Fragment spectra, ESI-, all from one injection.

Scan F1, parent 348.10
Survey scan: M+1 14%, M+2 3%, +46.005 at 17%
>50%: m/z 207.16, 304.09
Ion formula probably C16H18N3O4S-. A better scan would help confirm this. It comes off at 1082 s. CE 35.

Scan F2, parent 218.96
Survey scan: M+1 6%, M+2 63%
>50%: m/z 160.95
Ion formula probably C8H5Cl2O3-. A better scan would help confirm this. It comes off at 1082 s. CE 35.

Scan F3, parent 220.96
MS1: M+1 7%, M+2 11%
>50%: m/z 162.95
Composition C8H5Cl2O3-; not identified further. The selected precursor is its M+2 isotope peak. It comes off at 1082 s. CE 35.

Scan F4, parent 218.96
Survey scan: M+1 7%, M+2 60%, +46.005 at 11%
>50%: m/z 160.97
Composition C8H5Cl2O3-; not identified further. A better scan would help confirm this. It comes off at 1083 s. CE 35.

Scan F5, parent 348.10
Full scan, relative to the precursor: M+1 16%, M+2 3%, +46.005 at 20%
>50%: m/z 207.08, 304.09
Ion formula probably C16H18N3O4S-. A better scan would help confirm this. It comes off at 1083 s. CE 35.

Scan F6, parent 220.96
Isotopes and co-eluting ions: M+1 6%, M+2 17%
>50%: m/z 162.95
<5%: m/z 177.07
Composition C8H5Cl2O3-; not identified further. The selected precursor is its M+2 isotope peak. It comes off at 1084 s. CE 35.

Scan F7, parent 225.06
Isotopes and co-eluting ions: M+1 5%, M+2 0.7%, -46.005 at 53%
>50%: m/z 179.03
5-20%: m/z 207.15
Ion formula probably C7H13O8-. A better scan would help confirm this. It comes off at 1084 s. CE 35.

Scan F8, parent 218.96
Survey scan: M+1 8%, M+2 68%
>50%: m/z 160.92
Composition C8H5Cl2O3-; not identified further. A better scan would help confirm this. It comes off at 1085 s. CE 35.

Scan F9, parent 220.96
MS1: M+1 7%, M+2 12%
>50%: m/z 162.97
Composition C8H5Cl2O3-; not identified further. The selected precursor is its M+2 isotope peak. It comes off at 1085 s. CE 35.

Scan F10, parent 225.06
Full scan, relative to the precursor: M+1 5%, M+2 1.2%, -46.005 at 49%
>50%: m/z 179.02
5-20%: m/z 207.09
Ion formula probably C7H13O8-. A better scan would help confirm this. It comes off at 1086 s. CE 35.

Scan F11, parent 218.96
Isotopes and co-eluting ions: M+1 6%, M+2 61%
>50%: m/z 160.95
Composition C8H5Cl2O3-; not identified further. It comes off at 1087 s. CE 35.

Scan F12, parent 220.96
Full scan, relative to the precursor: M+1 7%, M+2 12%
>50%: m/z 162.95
Composition C8H5Cl2O3-; not identified further. The selected precursor is its M+2 isotope peak. It comes off at 1087 s. CE 35.

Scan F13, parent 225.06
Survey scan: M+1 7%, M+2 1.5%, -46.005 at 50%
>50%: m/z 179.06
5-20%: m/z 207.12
Ion formula probably C7H13O8-. A better scan would help confirm this. It comes off at 1088 s. CE 35.

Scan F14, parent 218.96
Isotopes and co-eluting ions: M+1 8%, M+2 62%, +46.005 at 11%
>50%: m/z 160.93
Composition C8H5Cl2O3-; not identified further. A better scan would help confirm this. It comes off at 1088 s. CE 35.

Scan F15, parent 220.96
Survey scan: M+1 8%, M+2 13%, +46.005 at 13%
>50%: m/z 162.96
Composition C8H5Cl2O3-; not identified further. The selected precursor is its M+2 isotope peak. It comes off at 1090 s. CE 35.

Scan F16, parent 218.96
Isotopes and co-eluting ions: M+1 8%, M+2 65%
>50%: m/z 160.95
Composition C8H5Cl2O3-; not identified further. A better scan would help confirm this. It comes off at 1091 s. CE 35.

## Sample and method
Listed for the study as a whole: Jatropha curcas, blank sample
Instrument: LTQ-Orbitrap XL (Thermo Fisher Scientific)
This injection: organism: Jatropha curcas; isolate: KDRI2022_SE15_JC0004; tissue: fruit; dev stage: stage 4
Project: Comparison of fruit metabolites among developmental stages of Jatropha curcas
